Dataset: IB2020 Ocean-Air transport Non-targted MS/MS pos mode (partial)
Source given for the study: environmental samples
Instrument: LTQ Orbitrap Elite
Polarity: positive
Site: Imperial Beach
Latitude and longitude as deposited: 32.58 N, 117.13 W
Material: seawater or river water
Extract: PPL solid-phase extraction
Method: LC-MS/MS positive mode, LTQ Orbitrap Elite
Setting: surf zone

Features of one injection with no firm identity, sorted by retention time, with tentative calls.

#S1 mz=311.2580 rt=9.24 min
67.0538|4 C5H7+, 69.0695|10 C5H9+, 71.0851|4 C5H11+, 81.0694|13 C6H9+, 83.0850|13 C6H11+, 85.1007|3 C6H13+, 93.0695|5 C7H9+, 95.0850|14 C7H11+, 97.1007|13 C7H13+, 107.0851|6 C8H11+, 109.1006|7 C8H13+, 111.0800|4 C7H11O+, 111.1163|5 C8H15+, 121.1007|16 C9H13+, 123.1163|5 C9H15+, 135.1164|16 C10H15+, 137.1320|5 C10H17+, 149.1320|8 C11H17+, 163.1474|4 C12H19+, 219.2101|6 C16H27+ (C3H8O3 lost), 237.2207|6 C16H29O+ (C3H6O2 lost), 311.2575|100 C19H35O3+ precursor
Assignment: Likely formula C19H36O4 ([M+H-H2O]+, ion C19H35O3+). Likely class: Glycerolipids.

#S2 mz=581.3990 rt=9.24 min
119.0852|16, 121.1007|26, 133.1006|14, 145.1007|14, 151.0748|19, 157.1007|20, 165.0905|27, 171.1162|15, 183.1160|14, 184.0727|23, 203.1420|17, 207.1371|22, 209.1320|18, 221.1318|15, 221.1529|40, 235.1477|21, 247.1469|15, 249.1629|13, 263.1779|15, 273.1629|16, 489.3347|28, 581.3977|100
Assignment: Formula candidates: C40H53O3+, score 0.83. Top candidate: [M+H]+ of C40H52O3. If C40H53O3+: main product ions: 489.3347 C33H45O3+, 273.1629 C21H21+, 263.1779 C20H23+, 249.1629 C19H21+, 247.1469 C19H19+, 235.1477 C18H19+, 221.1529 C14H21O2+, 221.1318 C17H17+, 209.1320 C16H17+, 207.1371 C13H19O2+, 203.1420 C14H19O+, 183.1160 C14H15+, 171.1162 C13H15+, 165.0905 C10H13O2+, 157.1007 C12H13+, 151.0748 C9H11O2+, 145.1007 C11H13+, 133.1006 C10H13+, 121.1007 C9H13+, 119.0852 C9H11+. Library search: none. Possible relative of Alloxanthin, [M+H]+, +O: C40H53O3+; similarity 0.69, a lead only.

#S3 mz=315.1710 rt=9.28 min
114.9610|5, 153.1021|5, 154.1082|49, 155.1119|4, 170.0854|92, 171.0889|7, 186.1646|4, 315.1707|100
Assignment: Fragments with one fitting formula: 154.1082 C6H12N5+, 153.1021 C8H13N2O+. No confident formula. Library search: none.

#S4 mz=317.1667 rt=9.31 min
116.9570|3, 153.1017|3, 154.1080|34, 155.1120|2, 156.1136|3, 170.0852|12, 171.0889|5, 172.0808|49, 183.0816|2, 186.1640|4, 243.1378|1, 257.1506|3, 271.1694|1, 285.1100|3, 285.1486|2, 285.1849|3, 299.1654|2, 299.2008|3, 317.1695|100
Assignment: Fragments with one fitting formula: 154.1080 C6H12N5+, 153.1017 C8H13N2O+. No confident formula. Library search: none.

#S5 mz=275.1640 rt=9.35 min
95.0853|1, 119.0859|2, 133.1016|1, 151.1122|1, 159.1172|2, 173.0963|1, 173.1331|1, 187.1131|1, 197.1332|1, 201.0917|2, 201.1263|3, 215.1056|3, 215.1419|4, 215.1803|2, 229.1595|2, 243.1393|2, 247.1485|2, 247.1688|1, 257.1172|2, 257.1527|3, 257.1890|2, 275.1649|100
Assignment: Precursor loses H2O to 257.1527, CO to 247.1688, C2H4O2 to 215.1419. Formula candidates: C17H23O3+, score 0.78. If C17H23O3+: peaks explained: 257.1527 C17H21O2+, 247.1688 C16H23O2+, 215.1419 C15H19O+, 215.1056 C14H15O2+, 201.1263 C14H17O+, 173.0963 C12H13O+, 119.0859 C9H11+, 95.0853 C7H11+. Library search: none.

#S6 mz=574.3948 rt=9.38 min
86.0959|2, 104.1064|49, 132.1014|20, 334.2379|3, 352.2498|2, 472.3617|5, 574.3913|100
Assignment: Fragments with one fitting formula: 132.1014 C6H14NO2+, 104.1064 C5H14NO+. No confident formula. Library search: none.

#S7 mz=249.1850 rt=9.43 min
137.0592|1, 193.1218|29 C12H17O2+ (*c1cc(C(C)=O)cc(C(C)(C)C)c1O), 249.1840|100 C16H25O2+ precursor
Assignment: Likely 3',5'-Bis(tert-butyl)-4'-hydroxyacetophenone, CC(=O)c1cc(C(C)(C)C)c(O)c(C(C)(C)C)c1 (C16H24O2, [M+H]+).
Structure candidates for C16H24O2 [M+H]+, most likely first: 3',5'-Bis(tert-butyl)-4'-hydroxyacetophenone, CC(=O)c1cc(C(C)(C)C)c(O)c(C(C)(C)C)c1 (84%); 1-(3,5-dibutyl-4-hydroxyphenyl)ethanone, CCCCc1cc(C(C)=O)cc(CCCC)c1O (4%); something else (12%)

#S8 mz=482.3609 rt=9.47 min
86.0960|5 C5H12N+, 104.1066|100 C5H14NO+, 105.1098|4, 124.9995|4, 184.0730|23 C5H15NO4P+, 482.3591|20 C24H53NO6P+ precursor
Assignment: Probably LPC O-16:0, C24H52NO6P, as [M+H]+.

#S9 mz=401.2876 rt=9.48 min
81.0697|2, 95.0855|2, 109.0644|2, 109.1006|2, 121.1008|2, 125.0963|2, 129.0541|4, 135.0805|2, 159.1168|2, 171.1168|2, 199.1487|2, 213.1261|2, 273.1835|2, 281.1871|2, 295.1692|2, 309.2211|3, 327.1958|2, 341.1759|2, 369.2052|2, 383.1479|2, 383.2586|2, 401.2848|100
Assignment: Ion formula C20H42NaO6+; adduct and structure open. Another ion of the same compound would help confirm this.

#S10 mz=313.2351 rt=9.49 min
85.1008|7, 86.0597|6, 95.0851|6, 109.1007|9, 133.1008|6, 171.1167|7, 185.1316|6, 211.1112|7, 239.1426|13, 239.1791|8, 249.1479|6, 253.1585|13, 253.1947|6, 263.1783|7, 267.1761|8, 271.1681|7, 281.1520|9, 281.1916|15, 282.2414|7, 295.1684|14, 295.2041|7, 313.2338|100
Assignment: Ion formula C16H34NaO4+; adduct and structure open. Another ion of the same compound would help confirm this.

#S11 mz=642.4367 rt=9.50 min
86.0959|3, 104.1063|100 C5H14NO+, 132.1012|33 C6H14NO2+, 178.1067|8 C7H16NO4+, 184.0724|3, 642.4331|43 C38H60NO7+ precursor
Assignment: Ion formula probably C38H60NO7+.
Structure candidates for C38H59NO7 [M+H]+, most likely first: CCC=CCC=CCC=CCC=CCC=CCC=CCC=CCC=CCCC(=O)OCC(O)COC(OCC[N+](C)(C)C)C(=O)[O-] (in silico) (14%); something else (86%)

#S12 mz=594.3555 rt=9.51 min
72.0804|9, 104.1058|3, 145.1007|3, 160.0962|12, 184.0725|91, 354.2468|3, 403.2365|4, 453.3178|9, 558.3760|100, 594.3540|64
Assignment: Precursor loses HCl to 558.3760. Fragments with one fitting formula: 160.0962 C7H14NO3+, 72.0804 C4H10N+. No confident formula. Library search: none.

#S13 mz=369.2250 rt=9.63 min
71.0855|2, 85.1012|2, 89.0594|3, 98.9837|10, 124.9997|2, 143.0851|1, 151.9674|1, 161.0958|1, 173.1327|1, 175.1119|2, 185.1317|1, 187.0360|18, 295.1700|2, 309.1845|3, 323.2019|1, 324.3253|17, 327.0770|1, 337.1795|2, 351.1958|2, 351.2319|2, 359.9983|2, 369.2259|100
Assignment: Fragments with one fitting formula: 143.0851 C11H11+, 89.0594 C4H9O2+, 85.1012 C6H13+, 71.0855 C5H11+. No confident formula. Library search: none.

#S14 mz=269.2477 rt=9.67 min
69.0695|34 C5H9+, 83.0851|32 C6H11+, 95.0850|33 C7H11+, 97.1008|22 C7H13+, 109.1007|100 C8H13+, 111.1162|43 C8H15+, 121.1009|26 C9H13+, 123.1163|83 C9H15+, 127.1115|36 C8H15O+, 135.1164|29 C10H15+, 137.1321|56 C10H17+, 149.1319|47, 151.1475|28 C11H19+, 163.1481|38, 177.1629|24, 191.1788|75 C14H23+ (C3H10O2 lost), 209.1313|21, 227.1425|28, 233.2270|30, 237.1456|22, 241.1572|32, 251.1416|30
Assignment: Likely formula C17H32O2 ([M+H]+, ion C17H33O2+).
Structure candidates for C17H32O2 [M+H]+, most likely first: CC(O)CC1C(C)(O)CCC2C(C)(C)CCCC21C (12%); CC1CC(C)(C)C2CCC(C)(O)C(CCO)C2(C)C1 (3%); something else (85%)

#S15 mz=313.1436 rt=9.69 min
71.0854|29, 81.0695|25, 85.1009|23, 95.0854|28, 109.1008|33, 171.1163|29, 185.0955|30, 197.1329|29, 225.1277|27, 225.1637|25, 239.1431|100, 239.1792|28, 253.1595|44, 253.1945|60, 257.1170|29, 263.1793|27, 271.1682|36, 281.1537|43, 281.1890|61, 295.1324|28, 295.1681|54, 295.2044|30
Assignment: Ion formula probably C19H21O4+.

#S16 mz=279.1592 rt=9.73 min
149.0228|100 C8H5O3+
Assignment: Tentatively Dibutyl phthalate, CCCCOC(=O)c1ccccc1C(=O)OCCCC or a related isomer (C16H22O4, [M+H]+). Likely class: Benzene and substituted derivatives.
Structure candidates for C16H22O4 [M+H]+, most likely first: Dibutyl phthalate, CCCCOC(=O)c1ccccc1C(=O)OCCCC (50%); Diisobutyl phthalate, CC(C)COC(=O)c1ccccc1C(=O)OCC(C)C (17%); something else (33%)

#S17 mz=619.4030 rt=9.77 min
71.0855|8 C5H11+, 73.0649|2 C4H9O+, 85.1010|8 C6H13+, 89.0591|17 C4H9O2+, 98.9839|3, 101.0281|2, 124.9993|47, 125.0593|2 C7H9O2+, 133.0859|8 C6H13O3+, 149.0954|2 C10H13O+, 169.0254|33, 177.1129|3, 184.0739|5, 185.0762|3, 213.0522|7, 257.0780|7, 301.1048|4, 363.2620|2, 440.2346|3, 534.2370|4, 563.2426|3, 619.4019|100 C30H60NaO11+ precursor
Assignment: Ion formula probably C30H60NaO11+. Another ion of the same compound would help confirm this.

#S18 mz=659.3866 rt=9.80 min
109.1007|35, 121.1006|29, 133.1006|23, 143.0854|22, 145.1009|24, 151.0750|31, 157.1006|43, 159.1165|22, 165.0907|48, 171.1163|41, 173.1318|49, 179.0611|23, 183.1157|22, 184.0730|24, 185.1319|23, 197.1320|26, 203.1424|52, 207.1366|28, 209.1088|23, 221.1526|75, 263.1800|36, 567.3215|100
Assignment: Fragments with one fitting formula: 173.1318 C13H17+, 171.1163 C13H15+, 165.0907 C10H13O2+, 159.1165 C12H15+, 157.1006 C12H13+, 151.0750 C9H11O2+, 145.1009 C11H13+, 143.0854 C11H11+, 133.1006 C10H13+, 121.1006 C9H13+, 109.1007 C8H13+. No confident formula. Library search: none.

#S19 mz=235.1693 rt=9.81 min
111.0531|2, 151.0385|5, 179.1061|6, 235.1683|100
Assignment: Likely formula C15H22O2 ([M+H]+, ion C15H23O2+).

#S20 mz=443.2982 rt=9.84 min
57.0702|6 C4H9+, 71.0856|7 C5H11+, 85.1012|7 C6H13+, 89.0593|26 C4H9O2+, 95.0855|6 C7H11+, 97.1013|7 C7H13+, 99.0432|9 C5H7O2+, 107.0856|8 C8H11+, 109.1009|6 C8H13+, 121.1008|9 C9H13+, 124.9994|25, 125.0956|20 C8H13O+, 133.0853|13 C6H13O3+, 153.0914|6, 169.0258|13, 181.1219|47 C11H17O2+, 203.1279|10, 231.1361|10 C15H19O2+, 275.0864|9, 341.2108|8, 425.2641|6, 443.2923|100 C22H44NaO7+ precursor
Assignment: Ion formula probably C22H44NaO7+. A better scan would help confirm this.
Structure candidates for C22H44O7 [M+Na]+, most likely first: 3,6,9,12,15-Pentaoxaheptacosanoicacid, CCCCCCCCCCCCOCCOCCOCCOCCOCC(=O)O (26%); something else (74%)

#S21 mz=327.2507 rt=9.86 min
89.0592|19, 95.0154|9, 107.0694|2 C4H11O3+, 109.1003|1 C8H13+, 118.0311|2, 130.0856|1, 133.0855|17, 135.1160|1 C10H15+, 157.0994|1, 159.1160|1, 177.1119|2, 185.0955|3, 187.1114|1, 253.1598|3, 267.1727|2, 285.1848|1, 295.1321|1, 295.1672|3, 299.1981|1, 309.1838|2, 309.2190|2, 327.2500|100 C17H36NaO4+ precursor
Assignment: Likely formula C17H36O4 ([M+Na]+, ion C17H36NaO4+). Another ion of the same compound would help confirm this.

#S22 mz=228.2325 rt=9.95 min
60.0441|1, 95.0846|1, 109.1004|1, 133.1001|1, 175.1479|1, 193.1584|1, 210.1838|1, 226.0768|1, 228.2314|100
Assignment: Ion formula C14H30NO+; adduct and structure open. A better scan would help confirm this.
